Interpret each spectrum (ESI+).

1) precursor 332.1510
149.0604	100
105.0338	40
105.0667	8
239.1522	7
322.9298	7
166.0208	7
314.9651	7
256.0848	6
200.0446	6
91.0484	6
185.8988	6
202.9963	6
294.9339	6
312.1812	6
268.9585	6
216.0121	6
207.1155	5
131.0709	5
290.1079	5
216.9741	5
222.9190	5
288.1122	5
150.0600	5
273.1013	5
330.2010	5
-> Likely Diethylene glycol dibenzoate, O=C(OCCOCCOC(=O)c1ccccc1)c1ccccc1 (C18H18O5, [M+NH4]+). A better scan would help confirm this. It comes off at 95 s.
Assigned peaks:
- m/z 105.0338 C7H5O+ benzoyl
- m/z 131.0709 C6H11O3+
- m/z 149.0604 C9H9O2+
Candidates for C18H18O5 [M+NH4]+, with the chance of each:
- Diethylene glycol dibenzoate, O=C(OCCOCCOC(=O)c1ccccc1)c1ccccc1 (0.80)
- none of these (0.20)

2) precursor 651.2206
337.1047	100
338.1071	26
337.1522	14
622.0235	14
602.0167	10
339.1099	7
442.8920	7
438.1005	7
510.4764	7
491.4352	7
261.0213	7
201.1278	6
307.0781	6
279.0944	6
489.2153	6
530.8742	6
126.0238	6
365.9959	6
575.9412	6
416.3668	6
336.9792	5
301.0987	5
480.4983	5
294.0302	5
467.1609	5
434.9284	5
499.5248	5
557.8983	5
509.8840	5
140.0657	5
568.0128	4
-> Best ion formula, uncertain: C36H36NaO10+. It comes off at 160 s.
Assigned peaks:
- m/z 201.1278 C14H17O+
- m/z 261.0213 C7H10NaO9+
- m/z 307.0781 C13H16NaO7+
- m/z 337.1047 C18H18NaO5+
- m/z 467.1609 C31H24NaO3+

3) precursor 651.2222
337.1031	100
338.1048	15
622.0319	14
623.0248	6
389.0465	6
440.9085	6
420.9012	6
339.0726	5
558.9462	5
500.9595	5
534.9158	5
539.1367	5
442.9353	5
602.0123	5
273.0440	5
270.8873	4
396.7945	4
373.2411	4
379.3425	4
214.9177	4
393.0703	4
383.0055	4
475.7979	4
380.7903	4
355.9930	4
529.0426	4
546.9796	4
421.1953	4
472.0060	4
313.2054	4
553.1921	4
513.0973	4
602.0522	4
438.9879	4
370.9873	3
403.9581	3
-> Best ion formula, uncertain: C36H36NaO10+. A better scan would help confirm this. It comes off at 259 s.
Assigned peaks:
- m/z 337.1031 C18H18NaO5+
- m/z 339.0726 C15H15O9+
- m/z 389.0465 C16H14NaO10+

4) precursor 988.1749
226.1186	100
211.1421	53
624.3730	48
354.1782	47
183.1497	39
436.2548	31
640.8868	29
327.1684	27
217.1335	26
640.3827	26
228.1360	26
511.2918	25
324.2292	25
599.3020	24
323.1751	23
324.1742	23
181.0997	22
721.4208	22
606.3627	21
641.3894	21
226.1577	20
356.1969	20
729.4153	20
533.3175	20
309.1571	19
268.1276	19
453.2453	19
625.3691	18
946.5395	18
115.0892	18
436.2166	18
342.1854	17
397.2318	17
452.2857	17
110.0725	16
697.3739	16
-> No confident formula. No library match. It comes off at 307 s.

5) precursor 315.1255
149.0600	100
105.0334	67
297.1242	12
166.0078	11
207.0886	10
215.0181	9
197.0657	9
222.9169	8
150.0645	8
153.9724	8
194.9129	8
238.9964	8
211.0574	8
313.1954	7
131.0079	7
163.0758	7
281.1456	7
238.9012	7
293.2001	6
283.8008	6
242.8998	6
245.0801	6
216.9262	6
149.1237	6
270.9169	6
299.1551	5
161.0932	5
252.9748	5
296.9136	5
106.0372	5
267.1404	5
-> Candidate ion formulas, none certain: C15H23O5S+ 0.11. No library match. It comes off at 343 s.

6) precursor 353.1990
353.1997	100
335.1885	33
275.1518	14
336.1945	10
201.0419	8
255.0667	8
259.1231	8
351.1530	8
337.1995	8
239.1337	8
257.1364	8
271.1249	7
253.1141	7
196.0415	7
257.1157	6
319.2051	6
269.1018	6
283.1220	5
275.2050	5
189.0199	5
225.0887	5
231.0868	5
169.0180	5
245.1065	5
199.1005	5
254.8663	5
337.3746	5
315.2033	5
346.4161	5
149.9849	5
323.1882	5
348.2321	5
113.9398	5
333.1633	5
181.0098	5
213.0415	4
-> Mass differences fit H2O to 335.1885, CH2O to 323.1882, C6H6 to 275.1518. Candidate ion formulas, none certain: C19H30ClN2O2+ 0.13. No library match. It comes off at 424 s.

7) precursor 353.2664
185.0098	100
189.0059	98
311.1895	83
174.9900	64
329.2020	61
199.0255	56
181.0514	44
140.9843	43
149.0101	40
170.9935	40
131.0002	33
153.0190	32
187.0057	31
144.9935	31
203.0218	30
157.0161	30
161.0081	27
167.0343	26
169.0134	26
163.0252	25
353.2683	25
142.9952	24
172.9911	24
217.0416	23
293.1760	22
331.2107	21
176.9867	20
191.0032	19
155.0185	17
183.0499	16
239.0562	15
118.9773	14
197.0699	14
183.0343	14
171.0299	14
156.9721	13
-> Ion formula C19H38NaO4+; adduct and structure open. Another ion of the same compound would help confirm this. Some main peaks are unassigned, so the spectrum may be mixed. It comes off at 473 s.

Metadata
Source: Homo sapiens
Instrument: maXis
Study design: Untargeted LC-MS/MS metabolomics of human breast milk samples from healthy donors, extracted with methanol-water and run in plates alongside solvent blanks. The deposit is a sample collection without an intervention or group comparison.
Material: breast milk
Clinical group: healthy
Method: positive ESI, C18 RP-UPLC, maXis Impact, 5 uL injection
Extract: methanol-water (4:1)
